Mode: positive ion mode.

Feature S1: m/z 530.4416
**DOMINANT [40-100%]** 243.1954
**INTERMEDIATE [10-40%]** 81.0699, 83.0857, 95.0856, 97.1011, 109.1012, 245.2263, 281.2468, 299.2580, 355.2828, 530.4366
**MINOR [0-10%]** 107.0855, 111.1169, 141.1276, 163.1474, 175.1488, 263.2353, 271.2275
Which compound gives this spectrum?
Best ion formula, uncertain: C30H60NO6+. A better scan would help confirm this. Observed at 12.8 min.
Peak formulas, by exact mass: 530.4366 = C30H60NO6+ precursor | 299.2580 = C18H35O3+ | 281.2468 = C18H33O2+ | 271.2275 = C16H31O3+ | 245.2263 = C18H29+ | 243.1954 = C14H27O3+ | 175.1488 = C13H19+ | 163.1474 = C12H19+ | 141.1276 = C9H17O+ | 111.1169 = C8H15+ | 109.1012 = C8H13+ | 107.0855 = C8H11+ | 97.1011 = C7H13+ | 95.0856 = C7H11+ | 83.0857 = C6H11+ | 81.0699 = C6H9+

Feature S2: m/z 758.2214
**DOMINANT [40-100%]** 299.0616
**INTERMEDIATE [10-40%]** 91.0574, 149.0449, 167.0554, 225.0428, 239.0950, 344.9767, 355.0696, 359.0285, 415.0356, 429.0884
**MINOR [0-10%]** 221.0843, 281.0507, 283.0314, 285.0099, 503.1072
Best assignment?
Likely siloxane background ion. Observed at 13.0 min.

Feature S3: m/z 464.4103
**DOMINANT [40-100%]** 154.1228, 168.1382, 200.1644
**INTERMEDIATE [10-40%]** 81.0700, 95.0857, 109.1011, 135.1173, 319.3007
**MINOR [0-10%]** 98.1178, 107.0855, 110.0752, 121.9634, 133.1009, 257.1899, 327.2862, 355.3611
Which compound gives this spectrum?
Likely formula C29H53NO3 ([M+H]+, ion C29H54NO3+). Likely class: Carboxylic acids and derivatives. Observed at 12.3 min.
Peak formulas, by exact mass: 200.1644 = C11H22NO2+ | 168.1382 = C10H18NO+ | 154.1228 = C9H16NO+ | 135.1173 = C10H15+ | 133.1009 = C10H13+ | 109.1011 = C8H13+ | 107.0855 = C8H11+ | 95.0857 = C7H11+ | 81.0700 = C6H9+

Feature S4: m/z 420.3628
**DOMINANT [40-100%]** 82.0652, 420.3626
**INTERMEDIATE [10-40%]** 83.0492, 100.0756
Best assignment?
Small ions: 100.0756 C5H10NO+, 83.0492 C5H7O+, 82.0652 C5H8N+. Formula: undetermined. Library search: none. Observed at 12.4 min.

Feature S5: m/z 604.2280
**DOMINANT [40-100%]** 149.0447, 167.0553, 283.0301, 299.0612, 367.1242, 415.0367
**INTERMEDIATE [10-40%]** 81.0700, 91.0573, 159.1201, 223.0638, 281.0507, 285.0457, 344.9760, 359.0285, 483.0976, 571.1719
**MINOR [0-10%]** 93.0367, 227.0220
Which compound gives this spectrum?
Small ions: 149.0447 C5H9O5+, 81.0700 C6H9+. Formula: undetermined. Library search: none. Observed at 13.0 min.

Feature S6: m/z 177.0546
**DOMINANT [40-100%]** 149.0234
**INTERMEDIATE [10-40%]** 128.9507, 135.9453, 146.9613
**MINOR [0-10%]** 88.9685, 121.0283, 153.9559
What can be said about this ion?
[M+H-H2O]+ of C10H10O4; best candidate, uncertain: Monoethyl phthalate, CCOC(=O)c1ccccc1C(=O)O. Observed at 13.5 min.
Possible structures for C10H10O4 [M+H-H2O]+ (probability): Monoethyl phthalate, CCOC(=O)c1ccccc1C(=O)O (0.56) | none of these (0.44)
Peak formulas, by exact mass: 149.0234 = C8H5O3+ loss of C2H4 | 121.0283 = C7H5O2+ loss of C3H4O

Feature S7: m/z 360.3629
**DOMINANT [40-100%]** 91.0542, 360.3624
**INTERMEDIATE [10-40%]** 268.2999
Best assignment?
[M]+ of C25H46N: Cetalkonium, CCCCCCCCCCCCCCCC[N+](C)(C)Cc1ccccc1, or an isomer much like it. Likely class: Benzene and substituted derivatives. Observed at 12.6 min.
Possible structures for C25H46N [M]+ (probability): Cetalkonium, CCCCCCCCCCCCCCCC[N+](C)(C)Cc1ccccc1 (0.97) | none of these (0.03)
Peak formulas, by exact mass: 360.3624 = C25H46N+ precursor | 268.2999 = C18H38N+ loss of C7H8 | 91.0542 = C7H7+

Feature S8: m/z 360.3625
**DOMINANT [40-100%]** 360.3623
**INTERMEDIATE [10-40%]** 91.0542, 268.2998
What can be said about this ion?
[M]+ of C25H46N: Cetalkonium, CCCCCCCCCCCCCCCC[N+](C)(C)Cc1ccccc1, or an isomer much like it. Likely class: Benzene and substituted derivatives. Observed at 12.5 min.
Possible structures for C25H46N [M]+ (probability): Cetalkonium, CCCCCCCCCCCCCCCC[N+](C)(C)Cc1ccccc1 (0.97) | none of these (0.03)
Peak formulas, by exact mass: 360.3623 = C25H46N+ precursor | 268.2998 = C18H38N+ loss of C7H8 | 91.0542 = C7H7+

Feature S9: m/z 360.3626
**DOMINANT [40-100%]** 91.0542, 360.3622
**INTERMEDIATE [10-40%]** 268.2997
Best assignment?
[M]+ of C25H46N: Cetalkonium, CCCCCCCCCCCCCCCC[N+](C)(C)Cc1ccccc1, or an isomer much like it. Likely class: Benzene and substituted derivatives. Observed at 12.8 min.
Possible structures for C25H46N [M]+ (probability): Cetalkonium, CCCCCCCCCCCCCCCC[N+](C)(C)Cc1ccccc1 (0.97) | none of these (0.03)
Peak formulas, by exact mass: 360.3622 = C25H46N+ precursor | 268.2997 = C18H38N+ loss of C7H8 | 91.0542 = C7H7+

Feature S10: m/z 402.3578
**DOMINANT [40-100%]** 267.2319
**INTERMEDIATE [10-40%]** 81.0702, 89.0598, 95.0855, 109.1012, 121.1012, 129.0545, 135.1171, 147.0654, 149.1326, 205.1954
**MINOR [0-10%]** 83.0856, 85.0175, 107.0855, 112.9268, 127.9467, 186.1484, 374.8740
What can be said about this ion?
Ion formula C23H48NO4+; adduct and structure open. Likely class: Fatty Acyls. A better scan would help confirm this. Observed at 11.9 min.
Peak formulas, by exact mass: 205.1954 = C15H25+ | 186.1484 = C10H20NO2+ | 149.1326 = C11H17+ | 147.0654 = C6H11O4+ | 135.1171 = C10H15+ | 129.0545 = C6H9O3+ | 121.1012 = C9H13+ | 109.1012 = C8H13+ | 107.0855 = C8H11+ | 95.0855 = C7H11+ | 83.0856 = C6H11+ | 81.0702 = C6H9+

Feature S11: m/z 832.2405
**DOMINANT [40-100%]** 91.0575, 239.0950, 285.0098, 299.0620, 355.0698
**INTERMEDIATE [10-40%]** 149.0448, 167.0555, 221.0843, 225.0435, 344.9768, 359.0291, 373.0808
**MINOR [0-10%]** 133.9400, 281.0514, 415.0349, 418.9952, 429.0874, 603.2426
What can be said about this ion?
Likely siloxane background ion. Observed at 13.0 min.

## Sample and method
Source given for the study: environmental samples
Instrument: Q Exactive
Preparation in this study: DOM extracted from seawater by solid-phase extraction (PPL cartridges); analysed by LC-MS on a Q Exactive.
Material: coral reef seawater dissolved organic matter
Extract: solid-phase extraction (PPL)
Setting: coral reef
Method: Q Exactive LC-MS
Study: DOM - Curacao Coral Reef
